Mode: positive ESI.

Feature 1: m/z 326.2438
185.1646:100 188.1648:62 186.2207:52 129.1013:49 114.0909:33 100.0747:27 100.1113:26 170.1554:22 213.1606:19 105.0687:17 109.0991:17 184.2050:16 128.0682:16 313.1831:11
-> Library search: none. No confident formula. Fragments with one fitting formula: 100.1113 C6H14N+. Elutes at 8.3 min.

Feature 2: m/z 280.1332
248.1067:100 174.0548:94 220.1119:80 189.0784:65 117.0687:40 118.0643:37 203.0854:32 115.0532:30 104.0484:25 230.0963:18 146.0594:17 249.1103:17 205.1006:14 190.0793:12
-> Likely calcium adduct ion: CaC14H24O3+. Elutes at 8.3 min.

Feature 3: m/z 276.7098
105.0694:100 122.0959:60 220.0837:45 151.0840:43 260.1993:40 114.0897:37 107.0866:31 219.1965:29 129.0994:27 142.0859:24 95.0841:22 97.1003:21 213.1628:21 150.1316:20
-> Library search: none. No confident formula. Elutes at 8.6 min.

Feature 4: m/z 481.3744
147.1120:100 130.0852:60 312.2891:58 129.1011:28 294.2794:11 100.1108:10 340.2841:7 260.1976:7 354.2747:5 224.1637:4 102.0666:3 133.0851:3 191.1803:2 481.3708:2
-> Best ion formula, uncertain: C26H49N4O4+. Elutes at 8.7 min.
Peak assignments: 481.3708 = C26H49N4O4+ (precursor) | 340.2841 = C20H38NO3+ | 312.2891 = C19H38NO2+ | 294.2794 = C19H36NO+ | 147.1120 = C6H15N2O2+ | 130.0852 = C6H12NO2+ | 100.1108 = C6H14N+

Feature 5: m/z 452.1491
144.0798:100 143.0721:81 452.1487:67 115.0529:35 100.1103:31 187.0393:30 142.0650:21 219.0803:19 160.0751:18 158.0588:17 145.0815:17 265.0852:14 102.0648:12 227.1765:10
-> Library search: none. No confident formula. Fragments with one fitting formula: 100.1103 C6H14N+. Elutes at 8.8 min.

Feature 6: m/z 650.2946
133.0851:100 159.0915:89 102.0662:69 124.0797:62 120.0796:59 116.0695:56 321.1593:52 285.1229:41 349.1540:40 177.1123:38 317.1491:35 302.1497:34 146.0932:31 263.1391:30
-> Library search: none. No confident formula. Fragments with one fitting formula: 116.0695 C5H10NO2+. Elutes at 8.8 min.

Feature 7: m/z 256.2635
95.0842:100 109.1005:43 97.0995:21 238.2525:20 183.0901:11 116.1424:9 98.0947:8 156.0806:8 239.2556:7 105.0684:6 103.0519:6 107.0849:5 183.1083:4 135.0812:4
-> Best ion formula, uncertain: C16H34NO+. Elutes at 9.0 min.
Peak assignments: 238.2525 = C16H32N+ (H2O lost) | 116.1424 = C7H18N+ | 109.1005 = C8H13+ | 107.0849 = C8H11+ | 98.0947 = C6H12N+ | 97.0995 = C7H13+ | 95.0842 = C7H11+

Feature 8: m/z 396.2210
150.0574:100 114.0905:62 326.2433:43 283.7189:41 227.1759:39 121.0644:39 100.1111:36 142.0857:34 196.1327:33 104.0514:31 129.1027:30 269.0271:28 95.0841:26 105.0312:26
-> Best ion formula, uncertain: C21H34NO4S+. A better scan would help confirm this. Elutes at 9.3 min.
Peak assignments: 227.1759 = C17H23+ | 196.1327 = C11H18NO2+ | 150.0574 = C5H12NO2S+ | 142.0857 = C7H12NO2+ | 121.0644 = C8H9O+ | 114.0905 = C6H12NO+ | 105.0312 = C7H5O+ | 104.0514 = C4H10NS+ | 100.1111 = C6H14N+ | 95.0841 = C7H11+

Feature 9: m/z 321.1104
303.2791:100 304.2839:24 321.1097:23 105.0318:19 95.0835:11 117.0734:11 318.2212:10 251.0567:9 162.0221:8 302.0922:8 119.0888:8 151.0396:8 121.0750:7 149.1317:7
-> Best ion formula, uncertain: C20H17O4+. Another ion of the same compound would help confirm this. Much of the strong signal is not assigned to this ion. Elutes at 9.4 min.

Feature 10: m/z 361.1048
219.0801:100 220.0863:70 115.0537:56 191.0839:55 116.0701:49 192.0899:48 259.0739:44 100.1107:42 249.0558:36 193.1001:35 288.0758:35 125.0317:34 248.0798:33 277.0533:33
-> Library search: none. No confident formula. Neutral losses: C2H8NO4P to 220.0863. Fragments with one fitting formula: 116.0701 C5H10NO2+, 100.1107 C6H14N+. Elutes at 9.4 min.

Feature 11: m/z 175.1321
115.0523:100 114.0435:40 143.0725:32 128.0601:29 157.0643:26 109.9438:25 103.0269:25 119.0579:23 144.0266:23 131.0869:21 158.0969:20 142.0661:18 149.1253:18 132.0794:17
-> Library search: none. No confident formula. Elutes at 9.8 min.

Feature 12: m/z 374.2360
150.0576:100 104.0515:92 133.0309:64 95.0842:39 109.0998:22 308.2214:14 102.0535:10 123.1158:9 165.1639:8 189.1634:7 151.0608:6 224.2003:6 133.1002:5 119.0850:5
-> Best ion formula, uncertain: C19H36NO4S+. Elutes at 9.8 min.
Peak assignments: 224.2003 = C14H26NO+ | 189.1634 = C14H21+ | 165.1639 = C12H21+ | 150.0576 = C5H12NO2S+ | 133.1002 = C10H13+ | 133.0309 = C5H9O2S+ | 123.1158 = C9H15+ | 119.0850 = C9H11+ | 109.0998 = C8H13+ | 104.0515 = C4H10NS+ | 102.0535 = C4H8NO2+ | 95.0842 = C7H11+

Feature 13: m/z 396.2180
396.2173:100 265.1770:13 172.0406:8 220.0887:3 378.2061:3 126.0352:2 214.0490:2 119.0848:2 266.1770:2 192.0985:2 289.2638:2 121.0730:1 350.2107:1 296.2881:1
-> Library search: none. Tentative formulas, best first: C21H34NO4S+, score 0.78. Assuming C21H34NO4S+: fragments: 378.2061 C21H32NO3S+, 350.2107 C20H32NO2S+, 266.1770 C12H28NO3S+, 265.1770 C16H25O3+, 192.0985 C11H14NO2+, 172.0406 C7H10NO2S+, 126.0352 C6H8NS+, 119.0848 C9H11+. Neutral losses: H2O to 378.2061, CH2O2 to 350.2107. Elutes at 9.8 min.

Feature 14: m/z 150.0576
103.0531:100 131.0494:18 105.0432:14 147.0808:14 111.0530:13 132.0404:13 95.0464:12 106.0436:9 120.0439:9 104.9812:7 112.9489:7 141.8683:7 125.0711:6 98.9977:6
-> Best ion formula, uncertain: C5H12NO2S+. Much of the strong signal is not assigned to this ion. Elutes at 9.8 min.

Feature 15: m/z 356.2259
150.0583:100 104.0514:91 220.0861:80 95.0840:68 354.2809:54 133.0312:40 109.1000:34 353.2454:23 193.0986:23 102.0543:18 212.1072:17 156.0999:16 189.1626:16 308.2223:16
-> Best ion formula, uncertain: C19H34NO3S+. Elutes at 9.8 min.
Peak assignments: 212.1072 = C11H18NOS+ | 193.0986 = C15H13+ | 189.1626 = C14H21+ | 156.0999 = C8H14NO2+ | 150.0583 = C5H12NO2S+ | 133.0312 = C5H9O2S+ | 109.1000 = C8H13+ | 104.0514 = C4H10NS+ | 102.0543 = C4H8NO2+ | 95.0840 = C7H11+

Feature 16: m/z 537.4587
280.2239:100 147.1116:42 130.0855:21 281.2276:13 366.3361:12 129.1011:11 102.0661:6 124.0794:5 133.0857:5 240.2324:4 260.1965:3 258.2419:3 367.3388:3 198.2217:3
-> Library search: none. Tentative formulas, best first: C32H61N2O4+, score 0.34. Elutes at 9.9 min.

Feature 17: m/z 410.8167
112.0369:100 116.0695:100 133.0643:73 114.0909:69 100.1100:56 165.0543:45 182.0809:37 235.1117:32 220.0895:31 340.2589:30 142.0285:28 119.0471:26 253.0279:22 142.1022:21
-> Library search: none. No confident formula. Fragments with one fitting formula: 116.0695 C5H10NO2+, 100.1100 C6H14N+. Elutes at 9.9 min.

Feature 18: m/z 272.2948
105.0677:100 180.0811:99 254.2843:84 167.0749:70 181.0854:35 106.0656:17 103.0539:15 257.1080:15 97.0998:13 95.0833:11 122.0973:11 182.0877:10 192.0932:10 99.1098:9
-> Best ion formula, uncertain: C17H38NO+. A better scan would help confirm this. Much of the strong signal is not assigned to this ion. Elutes at 10.2 min.

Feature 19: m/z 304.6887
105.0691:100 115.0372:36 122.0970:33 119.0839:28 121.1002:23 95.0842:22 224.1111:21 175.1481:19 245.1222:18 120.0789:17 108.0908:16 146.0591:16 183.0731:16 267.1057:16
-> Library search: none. No confident formula. Elutes at 10.2 min.

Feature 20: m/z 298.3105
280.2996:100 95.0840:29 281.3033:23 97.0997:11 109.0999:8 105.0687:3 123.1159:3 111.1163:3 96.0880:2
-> Best ion formula, uncertain: C19H40NO+. A better scan would help confirm this. Elutes at 10.3 min.
Peak assignments: 280.2996 = C19H38N+ (H2O lost) | 109.0999 = C8H13+ | 97.0997 = C7H13+ | 95.0840 = C7H11+

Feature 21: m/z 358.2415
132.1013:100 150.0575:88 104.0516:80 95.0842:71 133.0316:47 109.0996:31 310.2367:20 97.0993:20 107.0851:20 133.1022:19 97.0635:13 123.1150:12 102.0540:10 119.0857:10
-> Best ion formula, uncertain: C19H36NO3S+. Elutes at 10.5 min.
Peak assignments: 310.2367 = C18H32NO3+ (CH4S lost) | 150.0575 = C5H12NO2S+ | 133.0316 = C5H9O2S+ | 132.1013 = C6H14NO2+ | 123.1150 = C9H15+ | 119.0857 = C9H11+ | 109.0996 = C8H13+ | 107.0851 = C8H11+ | 104.0516 = C4H10NS+ | 102.0540 = C4H8NO2+ | 97.0993 = C7H13+ | 97.0635 = C6H9O+ | 95.0842 = C7H11+

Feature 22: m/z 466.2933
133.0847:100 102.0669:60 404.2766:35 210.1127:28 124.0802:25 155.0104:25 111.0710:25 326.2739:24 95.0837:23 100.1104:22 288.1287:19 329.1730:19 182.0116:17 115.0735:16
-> Tentatively the lipid LPE 17:1 (C22H44NO7P, [M+H]+). A better scan would help confirm this. Elutes at 10.5 min.
Peak assignments: 329.1730 = C13H30O7P+ | 210.1127 = C11H16NO3+ | 133.0847 = C6H13O3+ | 115.0735 = C6H11O2+ | 100.1104 = C6H14N+ | 95.0837 = C7H11+

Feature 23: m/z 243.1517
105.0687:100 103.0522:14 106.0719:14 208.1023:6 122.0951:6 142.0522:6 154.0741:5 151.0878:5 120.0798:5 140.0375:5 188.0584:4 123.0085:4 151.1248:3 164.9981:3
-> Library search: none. Tentative formulas, best first: C12H23N2OS+, score 0.10. Elutes at 10.9 min.

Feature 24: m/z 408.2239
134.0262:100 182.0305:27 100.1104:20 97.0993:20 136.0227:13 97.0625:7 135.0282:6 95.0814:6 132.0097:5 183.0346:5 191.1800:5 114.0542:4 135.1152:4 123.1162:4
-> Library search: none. No confident formula. Fragments with one fitting formula: 100.1104 C6H14N+, 97.0993 C7H13+. Elutes at 11.1 min.

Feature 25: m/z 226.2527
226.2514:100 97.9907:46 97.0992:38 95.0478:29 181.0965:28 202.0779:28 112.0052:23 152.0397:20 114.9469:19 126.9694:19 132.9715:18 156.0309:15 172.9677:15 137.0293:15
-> Best ion formula, uncertain: C15H32N+. May be an in-source fragment. Much of the strong signal is not assigned to this ion. Elutes at 11.2 min.

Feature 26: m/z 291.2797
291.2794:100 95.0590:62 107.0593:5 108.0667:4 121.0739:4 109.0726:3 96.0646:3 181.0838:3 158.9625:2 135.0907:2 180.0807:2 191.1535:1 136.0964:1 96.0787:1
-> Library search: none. Tentative formulas, best first: C19H35N2+, score 0.70. If right, neutral C19H34N2, [M+H]+. Assuming C19H35N2+: assigned ions: 121.0739 C7H9N2+, 107.0593 C6H7N2+, 95.0590 C5H7N2+. Elutes at 14.6 min.

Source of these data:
Organism: Photorhabdus or Xenorhabdus
Instrument: impact
Preparation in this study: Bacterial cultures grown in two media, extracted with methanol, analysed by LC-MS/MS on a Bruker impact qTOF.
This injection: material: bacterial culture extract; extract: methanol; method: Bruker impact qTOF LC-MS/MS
Study: PhotoXeno Thai screen
